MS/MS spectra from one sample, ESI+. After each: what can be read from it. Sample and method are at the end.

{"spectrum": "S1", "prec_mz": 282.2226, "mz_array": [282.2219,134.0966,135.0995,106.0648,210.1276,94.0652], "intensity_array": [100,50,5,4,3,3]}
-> Tentatively N-phenyl-4-(2,4,4-trimethylpentan-2-yl)aniline, CC(C)(C)CC(C)(C)c1ccc(Nc2ccccc2)cc1 (C20H27N, [M+H]+). Observed at 1141 s.
Peaks: 94.0652: C6H8N+; 106.0648: C7H8N+; 134.0966: C9H12N+; 210.1276: C15H16N+ (loss of C5H12); 282.2219: C20H28N+ precursor
Structure candidates for C20H27N [M+H]+, most likely first: 57% N-phenyl-4-(2,4,4-trimethylpentan-2-yl)aniline, CC(C)(C)CC(C)(C)c1ccc(Nc2ccccc2)cc1; 10% DBDPA, CC(C)(C)c1ccc(Nc2ccc(C(C)(C)C)cc2)cc1; 6% 4-(2-methylheptan-2-yl)-N-phenylaniline, CCCCCC(C)(C)c1ccc(Nc2ccccc2)cc1; 27% something else

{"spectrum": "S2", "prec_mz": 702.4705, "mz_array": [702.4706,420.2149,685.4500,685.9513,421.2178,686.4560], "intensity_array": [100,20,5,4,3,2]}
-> No annotation. Observed at 1298 s.

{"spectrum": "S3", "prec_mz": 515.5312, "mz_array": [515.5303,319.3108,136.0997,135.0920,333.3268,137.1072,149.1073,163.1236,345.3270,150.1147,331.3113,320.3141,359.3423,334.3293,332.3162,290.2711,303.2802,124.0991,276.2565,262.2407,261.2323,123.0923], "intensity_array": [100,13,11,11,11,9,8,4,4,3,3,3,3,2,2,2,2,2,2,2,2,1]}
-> Low-mass fragments fit 149.1073 C9H13N2+, 137.1072 C8H13N2+, 135.0920 C8H11N2+, 123.0923 C7H11N2+. Candidate ion formulas, none certain: C35H67N2+ (89% of fragment height). Observed at 1495 s.

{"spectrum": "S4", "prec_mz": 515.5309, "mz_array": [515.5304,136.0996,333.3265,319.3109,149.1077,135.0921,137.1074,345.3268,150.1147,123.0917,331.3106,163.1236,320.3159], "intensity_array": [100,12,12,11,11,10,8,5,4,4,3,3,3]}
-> Candidate ion formulas, none certain: C35H67N2+ (95% of fragment height). If C35H67N2+: peaks explained: 345.3268 C23H41N2+, 333.3265 C22H41N2+, 331.3106 C22H39N2+, 319.3109 C21H39N2+, 163.1236 C10H15N2+, 149.1077 C9H13N2+, 137.1074 C8H13N2+, 135.0921 C8H11N2+, 123.0917 C7H11N2+. Observed at 1465 s.

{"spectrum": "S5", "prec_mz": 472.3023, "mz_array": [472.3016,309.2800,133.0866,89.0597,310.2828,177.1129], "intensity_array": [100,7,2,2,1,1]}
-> Low-mass fragments fit 133.0866 C6H13O3+, 89.0597 C4H9O2+. Commonly read as 133.0866 (polyethylene glycol unit), 89.0597 (polyethylene glycol unit), though other structures fit. Observed at 1200 s.

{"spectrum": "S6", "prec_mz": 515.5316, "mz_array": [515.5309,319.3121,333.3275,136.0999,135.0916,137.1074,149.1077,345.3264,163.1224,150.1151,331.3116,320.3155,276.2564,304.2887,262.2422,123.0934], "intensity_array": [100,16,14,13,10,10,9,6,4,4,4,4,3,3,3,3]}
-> Candidate ion formulas, none certain: C35H67N2+ (91% of fragment height). If C35H67N2+: fragments: 345.3264 C23H41N2+, 333.3275 C22H41N2+, 331.3116 C22H39N2+, 319.3121 C21H39N2+, 163.1224 C10H15N2+, 149.1077 C9H13N2+, 137.1074 C8H13N2+, 135.0916 C8H11N2+. Observed at 1468 s.

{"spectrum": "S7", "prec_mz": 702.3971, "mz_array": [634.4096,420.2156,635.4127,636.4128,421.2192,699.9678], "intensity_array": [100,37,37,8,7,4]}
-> Candidate ion formulas, none certain: C37H61KNO9+ (93% of fragment height). Observed at 1350 s.

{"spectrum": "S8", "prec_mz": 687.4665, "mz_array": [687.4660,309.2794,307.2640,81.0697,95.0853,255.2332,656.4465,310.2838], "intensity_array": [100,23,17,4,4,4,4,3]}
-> Low-mass fragments fit 95.0853 C7H11+, 81.0697 C6H9+. Observed at 1495 s.

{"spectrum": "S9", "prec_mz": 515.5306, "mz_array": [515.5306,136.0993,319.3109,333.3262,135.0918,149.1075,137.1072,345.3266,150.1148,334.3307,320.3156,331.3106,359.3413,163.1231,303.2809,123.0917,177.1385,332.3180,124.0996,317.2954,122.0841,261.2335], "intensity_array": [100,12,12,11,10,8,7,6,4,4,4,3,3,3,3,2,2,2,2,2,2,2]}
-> Low-mass fragments fit 163.1231 C10H15N2+, 149.1075 C9H13N2+, 137.1072 C8H13N2+, 135.0918 C8H11N2+, 123.0917 C7H11N2+. Candidate ion formulas, none certain: C35H67N2+ (91% of fragment height). Observed at 1483 s.

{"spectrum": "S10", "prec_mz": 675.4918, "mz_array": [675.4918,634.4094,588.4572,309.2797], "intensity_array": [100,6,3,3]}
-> Composition C37H68N2NaO7+; not identified further. This scan alone may not settle the call. Observed at 1362 s.

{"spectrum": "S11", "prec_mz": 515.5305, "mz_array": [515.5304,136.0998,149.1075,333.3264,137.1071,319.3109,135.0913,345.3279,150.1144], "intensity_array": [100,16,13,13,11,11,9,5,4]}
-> Candidate ion formulas, none certain: C35H67N2+ (100% of fragment height). If C35H67N2+: peaks explained: 345.3279 C23H41N2+, 333.3264 C22H41N2+, 319.3109 C21H39N2+, 149.1075 C9H13N2+, 137.1071 C8H13N2+, 135.0913 C8H11N2+. Observed at 1460 s.

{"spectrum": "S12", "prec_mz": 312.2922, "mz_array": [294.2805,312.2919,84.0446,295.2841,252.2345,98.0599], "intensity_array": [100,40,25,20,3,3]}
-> Ion C19H38NO2+, likely [M+H]+ of C19H37NO2; structure open. Observed at 1092 s.
Peaks: 84.0446: C4H6NO+; 294.2805: C19H36NO+ (loss of H2O); 312.2919: C19H38NO2+ precursor

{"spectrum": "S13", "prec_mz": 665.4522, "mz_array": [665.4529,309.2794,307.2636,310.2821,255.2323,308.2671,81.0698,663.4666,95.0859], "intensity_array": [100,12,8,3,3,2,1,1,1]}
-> Low-mass fragments fit 95.0859 C7H11+, 81.0698 C6H9+. Observed at 1490 s.

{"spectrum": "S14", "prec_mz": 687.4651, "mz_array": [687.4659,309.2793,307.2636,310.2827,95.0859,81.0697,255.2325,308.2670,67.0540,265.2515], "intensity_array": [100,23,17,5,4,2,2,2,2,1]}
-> Low-mass fragments fit 95.0859 C7H11+, 81.0697 C6H9+, 67.0540 C5H7+. Observed at 1498 s.

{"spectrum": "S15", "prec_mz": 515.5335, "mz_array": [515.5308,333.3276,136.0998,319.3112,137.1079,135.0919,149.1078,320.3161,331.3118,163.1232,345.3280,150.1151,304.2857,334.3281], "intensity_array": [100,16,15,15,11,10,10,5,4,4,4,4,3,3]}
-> Low-mass fragments fit 163.1232 C10H15N2+, 137.1079 C8H13N2+, 135.0919 C8H11N2+. Candidate ion formulas, none certain: C35H67N2+ (84% of fragment height). Observed at 1467 s.

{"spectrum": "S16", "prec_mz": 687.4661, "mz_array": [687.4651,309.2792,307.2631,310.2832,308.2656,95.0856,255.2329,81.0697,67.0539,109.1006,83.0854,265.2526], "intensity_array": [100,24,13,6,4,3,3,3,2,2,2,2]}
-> Low-mass fragments fit 109.1006 C8H13+, 95.0856 C7H11+, 83.0854 C6H11+, 81.0697 C6H9+, 67.0539 C5H7+. Observed at 1496 s.

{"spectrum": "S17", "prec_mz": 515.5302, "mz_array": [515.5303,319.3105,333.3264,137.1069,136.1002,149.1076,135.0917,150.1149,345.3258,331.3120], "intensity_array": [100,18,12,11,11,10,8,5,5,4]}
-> Candidate ion formulas, none certain: C35H67N2+ (100% of fragment height). If C35H67N2+: fragments: 345.3258 C23H41N2+, 333.3264 C22H41N2+, 331.3120 C22H39N2+, 319.3105 C21H39N2+, 149.1076 C9H13N2+, 137.1069 C8H13N2+, 135.0917 C8H11N2+. Observed at 1462 s.

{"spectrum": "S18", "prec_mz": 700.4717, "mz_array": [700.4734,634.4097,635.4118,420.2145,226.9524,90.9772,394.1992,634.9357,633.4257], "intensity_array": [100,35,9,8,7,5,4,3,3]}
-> Candidate ion formulas, none certain: C36H72KNO7P+ (82% of fragment height). Observed at 1400 s.

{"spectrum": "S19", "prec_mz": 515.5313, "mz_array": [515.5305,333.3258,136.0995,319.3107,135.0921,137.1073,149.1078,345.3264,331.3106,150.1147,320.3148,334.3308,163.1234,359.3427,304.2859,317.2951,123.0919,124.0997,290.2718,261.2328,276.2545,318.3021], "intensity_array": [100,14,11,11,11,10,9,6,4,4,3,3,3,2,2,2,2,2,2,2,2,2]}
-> Low-mass fragments fit 163.1234 C10H15N2+, 149.1078 C9H13N2+, 137.1073 C8H13N2+, 135.0921 C8H11N2+, 123.0919 C7H11N2+. Candidate ion formulas, none certain: C35H67N2+ (89% of fragment height). Observed at 1481 s.

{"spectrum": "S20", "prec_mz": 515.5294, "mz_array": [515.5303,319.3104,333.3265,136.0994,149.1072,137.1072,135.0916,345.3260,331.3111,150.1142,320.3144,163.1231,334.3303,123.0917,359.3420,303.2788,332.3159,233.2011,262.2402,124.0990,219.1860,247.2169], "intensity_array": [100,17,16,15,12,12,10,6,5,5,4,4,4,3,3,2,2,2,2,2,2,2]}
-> Low-mass fragments fit 163.1231 C10H15N2+, 149.1072 C9H13N2+, 137.1072 C8H13N2+, 135.0916 C8H11N2+, 123.0917 C7H11N2+. Candidate ion formulas, none certain: C35H67N2+ (84% of fragment height). Observed at 1500 s.

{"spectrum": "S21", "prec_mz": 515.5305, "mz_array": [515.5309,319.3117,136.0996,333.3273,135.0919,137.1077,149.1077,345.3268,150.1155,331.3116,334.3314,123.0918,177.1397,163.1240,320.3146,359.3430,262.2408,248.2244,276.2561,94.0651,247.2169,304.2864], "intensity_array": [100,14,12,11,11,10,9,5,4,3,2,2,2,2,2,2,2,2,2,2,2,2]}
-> Low-mass fragments fit 149.1077 C9H13N2+, 137.1077 C8H13N2+, 135.0919 C8H11N2+, 123.0918 C7H11N2+, 94.0651 C6H8N+. Candidate ion formulas, none certain: C35H67N2+ (93% of fragment height). Observed at 1491 s.

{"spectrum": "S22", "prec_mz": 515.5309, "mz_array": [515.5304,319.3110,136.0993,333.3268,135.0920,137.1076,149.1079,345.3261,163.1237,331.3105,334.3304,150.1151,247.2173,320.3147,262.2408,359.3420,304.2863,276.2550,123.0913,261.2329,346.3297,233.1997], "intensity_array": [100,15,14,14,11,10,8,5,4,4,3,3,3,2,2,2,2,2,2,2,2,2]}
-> Low-mass fragments fit 137.1076 C8H13N2+, 135.0920 C8H11N2+, 123.0913 C7H11N2+. Candidate ion formulas, none certain: C35H67N2+ (89% of fragment height). Observed at 1489 s.

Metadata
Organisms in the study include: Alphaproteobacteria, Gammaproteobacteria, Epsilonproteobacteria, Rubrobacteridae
Acquired on: maXis
Sample: material: bacterial cells; method: C18 reversed phase, positive ESI, maXis QToF; extract: acetone extract of biomass
Title: A metabolomics toolbox to assess and compare the metabolic potential of unexplored recalcitrant bacteria
Keywords: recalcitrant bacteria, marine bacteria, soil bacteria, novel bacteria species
